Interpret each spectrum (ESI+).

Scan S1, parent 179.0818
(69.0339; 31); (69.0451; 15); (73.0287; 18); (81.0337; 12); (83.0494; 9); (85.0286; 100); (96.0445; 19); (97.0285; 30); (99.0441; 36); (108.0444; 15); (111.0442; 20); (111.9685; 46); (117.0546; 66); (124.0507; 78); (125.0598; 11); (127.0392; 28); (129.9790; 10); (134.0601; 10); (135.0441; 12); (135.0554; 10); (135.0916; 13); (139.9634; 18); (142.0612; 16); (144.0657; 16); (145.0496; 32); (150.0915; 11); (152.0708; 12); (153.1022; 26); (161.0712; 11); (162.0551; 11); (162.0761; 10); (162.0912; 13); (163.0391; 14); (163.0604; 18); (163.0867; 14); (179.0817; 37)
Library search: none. No confident formula. Losses from the precursor: NH3 to 162.0551, H2O to 161.0712, HCN to 152.0708, CO2 to 135.0916. Fragments with one fitting formula: 152.0708 C8H10NO2+, 135.0916 C8H11N2+, 125.0598 C7H9O2+, 124.0507 C5H6N3O+, 111.0442 C6H7O2+, 108.0444 C6H6NO+, 99.0441 C5H7O2+, 97.0285 C5H5O2+, 96.0445 C5H6NO+, 85.0286 C4H5O2+, 83.0494 C5H7O+, 81.0337 C5H5O+, 73.0287 C3H5O2+, 69.0451 C3H5N2+, 69.0339 C4H5O+. Retention 0.9 min.

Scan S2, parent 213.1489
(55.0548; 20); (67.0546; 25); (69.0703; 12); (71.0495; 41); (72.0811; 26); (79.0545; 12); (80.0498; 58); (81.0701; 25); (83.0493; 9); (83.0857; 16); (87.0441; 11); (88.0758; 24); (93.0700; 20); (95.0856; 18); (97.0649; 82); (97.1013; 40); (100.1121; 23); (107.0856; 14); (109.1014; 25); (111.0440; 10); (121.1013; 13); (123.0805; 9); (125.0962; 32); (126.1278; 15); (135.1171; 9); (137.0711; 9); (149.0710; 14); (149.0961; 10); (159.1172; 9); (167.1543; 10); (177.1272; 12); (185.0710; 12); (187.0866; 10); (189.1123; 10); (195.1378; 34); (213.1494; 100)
Likely formula C12H20O3 ([M+H]+, ion C12H21O3+). Retention 3.0 min.
Annotated peaks: 213.1494 = C12H21O3+ (precursor); 195.1378 = C12H19O2+; 177.1272 = C12H17O+; 159.1172 = C12H15+; 149.0961 = C10H13O+; 135.1171 = C10H15+; 125.0962 = C8H13O+; 123.0805 = C8H11O+; 121.1013 = C9H13+; 111.0440 = C6H7O2+; 109.1014 = C8H13+; 107.0856 = C8H11+; 97.1013 = C7H13+; 97.0649 = C6H9O+; 95.0856 = C7H11+; 93.0700 = C7H9+; 87.0441 = C4H7O2+; 83.0857 = C6H11+; 83.0493 = C5H7O+; 81.0701 = C6H9+; 79.0545 = C6H7+; 71.0495 = C4H7O+; 69.0703 = C5H9+; 67.0546 = C5H7+; 55.0548 = C4H7+

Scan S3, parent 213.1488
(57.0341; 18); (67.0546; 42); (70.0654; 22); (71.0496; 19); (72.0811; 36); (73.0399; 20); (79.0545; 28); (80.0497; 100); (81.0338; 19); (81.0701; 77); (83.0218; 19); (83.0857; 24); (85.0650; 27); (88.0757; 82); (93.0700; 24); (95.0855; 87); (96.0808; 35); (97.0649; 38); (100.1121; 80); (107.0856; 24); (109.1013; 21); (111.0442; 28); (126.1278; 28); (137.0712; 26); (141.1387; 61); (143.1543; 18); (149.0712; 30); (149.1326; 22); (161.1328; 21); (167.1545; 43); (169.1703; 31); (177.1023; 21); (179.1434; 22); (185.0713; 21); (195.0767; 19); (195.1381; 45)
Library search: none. No confident formula. Losses from the precursor: H2O to 195.1381, CH2O2 + H2O to 149.1326. Fragments with one fitting formula: 167.1545 C10H19N2+, 161.1328 C12H17+, 149.1326 C11H17+, 143.1543 C8H19N2+, 141.1387 C8H17N2+, 111.0442 C6H7O2+, 109.1013 C8H13+, 107.0856 C8H11+, 97.0649 C6H9O+, 95.0855 C7H11+, 93.0700 C7H9+, 85.0650 C5H9O+, 83.0857 C6H11+, 81.0701 C6H9+, 81.0338 C5H5O+, 79.0545 C6H7+, 71.0496 C4H7O+, 67.0546 C5H7+. Retention 3.7 min.

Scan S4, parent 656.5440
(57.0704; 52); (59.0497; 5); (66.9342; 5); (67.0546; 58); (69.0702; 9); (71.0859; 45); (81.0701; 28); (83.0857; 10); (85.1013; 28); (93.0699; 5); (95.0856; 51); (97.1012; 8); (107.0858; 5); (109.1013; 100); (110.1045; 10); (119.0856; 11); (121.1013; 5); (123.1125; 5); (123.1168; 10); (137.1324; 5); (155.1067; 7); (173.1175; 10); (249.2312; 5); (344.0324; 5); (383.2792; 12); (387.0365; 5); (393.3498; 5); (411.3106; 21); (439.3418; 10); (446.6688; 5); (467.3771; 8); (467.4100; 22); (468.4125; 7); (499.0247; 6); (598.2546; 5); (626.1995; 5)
Best ion formula, uncertain: C38H74NO7+. Retention 7.7 min.
Annotated peaks: 467.4100 = C29H55O4+; 439.3418 = C26H47O5+; 411.3106 = C24H43O5+; 383.2792 = C22H39O5+; 173.1175 = C9H17O3+; 155.1067 = C9H15O2+; 137.1324 = C10H17+; 123.1168 = C9H15+; 121.1013 = C9H13+; 119.0856 = C9H11+; 109.1013 = C8H13+; 107.0858 = C8H11+; 97.1012 = C7H13+; 95.0856 = C7H11+; 93.0699 = C7H9+; 85.1013 = C6H13+; 83.0857 = C6H11+; 81.0701 = C6H9+; 71.0859 = C5H11+; 69.0702 = C5H9+; 67.0546 = C5H7+; 59.0497 = C3H7O+; 57.0704 = C4H9+

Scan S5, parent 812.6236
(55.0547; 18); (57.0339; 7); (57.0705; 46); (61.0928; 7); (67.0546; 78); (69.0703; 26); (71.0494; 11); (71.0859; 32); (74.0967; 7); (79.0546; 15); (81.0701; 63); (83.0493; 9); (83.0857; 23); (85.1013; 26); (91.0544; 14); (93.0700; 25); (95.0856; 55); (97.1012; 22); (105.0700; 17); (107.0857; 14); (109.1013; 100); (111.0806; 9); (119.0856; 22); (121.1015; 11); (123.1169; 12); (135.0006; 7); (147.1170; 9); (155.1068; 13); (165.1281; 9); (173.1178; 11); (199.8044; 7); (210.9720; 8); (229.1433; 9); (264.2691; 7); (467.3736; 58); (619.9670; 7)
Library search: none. No confident formula. Fragments with one fitting formula: 173.1178 C9H17O3+, 155.1068 C9H15O2+, 147.1170 C11H15+, 123.1169 C9H15+, 121.1015 C9H13+, 119.0856 C9H11+, 111.0806 C7H11O+, 109.1013 C8H13+, 107.0857 C8H11+, 105.0700 C8H9+, 97.1012 C7H13+, 95.0856 C7H11+, 93.0700 C7H9+, 91.0544 C7H7+, 85.1013 C6H13+, 83.0857 C6H11+, 83.0493 C5H7O+, 81.0701 C6H9+, 79.0546 C6H7+, 74.0967 C4H12N+, 71.0859 C5H11+, 71.0494 C4H7O+, 69.0703 C5H9+, 67.0546 C5H7+, 57.0339 C3H5O+, 55.0547 C4H7+. Retention 8.0 min.

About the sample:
Organism or sample type: Homo sapiens
Mass spectrometer: Q Exactive
Material: human milk
Tags: Human milk, Breastmilk
Accession: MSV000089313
